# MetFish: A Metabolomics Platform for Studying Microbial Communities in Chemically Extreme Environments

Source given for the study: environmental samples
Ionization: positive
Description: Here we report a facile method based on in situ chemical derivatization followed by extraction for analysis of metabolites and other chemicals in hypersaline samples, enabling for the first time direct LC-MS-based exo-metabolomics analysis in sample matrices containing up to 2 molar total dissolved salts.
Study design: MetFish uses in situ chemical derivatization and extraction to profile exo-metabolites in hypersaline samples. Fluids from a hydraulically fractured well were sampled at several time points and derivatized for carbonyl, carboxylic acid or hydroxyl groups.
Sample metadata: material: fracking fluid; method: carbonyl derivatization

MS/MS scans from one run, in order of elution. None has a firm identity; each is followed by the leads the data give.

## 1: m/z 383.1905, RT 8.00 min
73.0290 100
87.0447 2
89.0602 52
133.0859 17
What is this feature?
Best ion formula, uncertain: C16H31O10+. (p = 0.62).
Candidates for C16H30O10 [M+H]+, with the chance of each: O=C(O)CCOCCOCCOCCOCCOCCOCCC(=O)O (11%); O=COCCOCCOCCOCCOCCOCCOCCOC=O (in silico) (5%); other (84%)
Peaks: 73.0290 C3H5O2+; 89.0602 C4H9O2+; 133.0859 C6H13O3+

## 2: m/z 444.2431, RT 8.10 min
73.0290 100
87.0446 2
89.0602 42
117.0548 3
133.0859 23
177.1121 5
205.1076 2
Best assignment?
Likely formula C18H34O11 ([M+NH4]+, ion C18H38NO11+). (p = 0.81).
Candidates for C18H34O11 [M+NH4]+, with the chance of each: O=C(O)CCOCCOCCOCCOCCOCCOCCOCCC(=O)O (15%); O=COCCOCCOCCOCCOCCOCCOCCOCCOC=O (in silico) (14%); other (71%)
Peaks: 73.0290 C3H5O2+; 89.0602 C4H9O2+; 133.0859 C6H13O3+; 177.1121 C8H17O4+

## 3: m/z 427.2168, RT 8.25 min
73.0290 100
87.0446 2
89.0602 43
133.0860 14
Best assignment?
Best ion formula, uncertain: C18H35O11+. This ion alone may not settle the call. (p = 0.80).
Peaks: 73.0290 C3H5O2+; 89.0602 C4H9O2+; 133.0860 C6H13O3+

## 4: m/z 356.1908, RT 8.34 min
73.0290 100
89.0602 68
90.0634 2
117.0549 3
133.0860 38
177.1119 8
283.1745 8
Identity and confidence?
Likely formula C14H26O9 ([M+NH4]+, ion C14H30NO9+). (p = 0.74).
Candidates for C14H26O9 [M+NH4]+, with the chance of each: O=C(O)CCOCCOCCOCCOCCOCCC(=O)O (34%); O=COCCOCCOCCOCCOCCOCCOC=O (in silico) (6%); other (60%)
Peaks: 73.0290 C3H5O2+; 89.0602 C4H9O2+; 133.0860 C6H13O3+; 177.1119 C8H17O4+; 283.1745 C12H27O7+ (C2H3NO2 lost)

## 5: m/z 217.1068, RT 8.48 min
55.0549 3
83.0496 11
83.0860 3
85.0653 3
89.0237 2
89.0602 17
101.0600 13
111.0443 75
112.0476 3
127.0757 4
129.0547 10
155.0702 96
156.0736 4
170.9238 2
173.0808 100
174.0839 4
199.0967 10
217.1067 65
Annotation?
Tentatively Lactone G (AA-DEG), O=C1CCCCC(=O)OCCOCCO1 (C10H16O5, [M+H]+). (p = 0.51).
Candidates, with the chance of each: Lactone G (AA-DEG), O=C1CCCCC(=O)OCCOCCO1 as [M+H]+ (51%); bis(2-hydroxyethyl) hexanedioate, O=C(CCCCC(=O)OCCO)OCCO as [M+H-H2O]+ (7%); 6-[2-(2-hydroxyethoxy)ethoxy]-6-oxohexanoic acid, O=C(O)CCCCC(=O)OCCOCCO as [M+H-H2O]+ (6%); other (36%)
Peaks: 83.0496 C5H7O+; 89.0602 C4H9O2+; 101.0600 C5H9O2+; 111.0443 C6H7O2+; 127.0757 C7H11O2+ (C3H6O3 lost); 129.0547 C6H9O3+ (C4H8O2 lost); 155.0702 C8H11O3+ (C2H6O2 lost); 173.0808 C8H13O4+ (C2H4O lost); 199.0967 C10H15O4+ (H2O lost); 217.1067 C10H17O5+ precursor

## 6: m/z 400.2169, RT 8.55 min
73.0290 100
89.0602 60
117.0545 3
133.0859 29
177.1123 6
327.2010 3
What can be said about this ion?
Best ion formula, uncertain: C16H34NO10+. (p = 0.65).
Candidates for C16H30O10 [M+NH4]+, with the chance of each: O=C(O)CCOCCOCCOCCOCCOCCOCCC(=O)O (38%); O=COCCOCCOCCOCCOCCOCCOCCOC=O (in silico) (3%); other (59%)
Peaks: 73.0290 C3H5O2+; 89.0602 C4H9O2+; 133.0859 C6H13O3+; 177.1123 C8H17O4+

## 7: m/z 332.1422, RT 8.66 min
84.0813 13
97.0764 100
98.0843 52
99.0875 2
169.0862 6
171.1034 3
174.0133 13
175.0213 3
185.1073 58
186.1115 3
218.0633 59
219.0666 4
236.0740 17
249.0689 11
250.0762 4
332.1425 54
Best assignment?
Best ion formula, uncertain: C17H22N3O2S+. (p = 0.55).
Peaks: 84.0813 C5H10N+; 97.0764 C5H9N2+; 185.1073 C12H13N2+; 218.0633 C12H12NOS+; 249.0689 C12H13N2O2S+ (C5H9N lost); 332.1425 C17H22N3O2S+ precursor

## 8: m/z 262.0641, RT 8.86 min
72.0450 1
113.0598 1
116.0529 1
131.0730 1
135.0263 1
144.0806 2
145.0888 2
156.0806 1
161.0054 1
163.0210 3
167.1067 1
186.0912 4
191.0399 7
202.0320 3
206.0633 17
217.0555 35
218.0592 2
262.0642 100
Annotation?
Best ion formula, uncertain: C12H12N3O2S+. This ion alone may not settle the call.
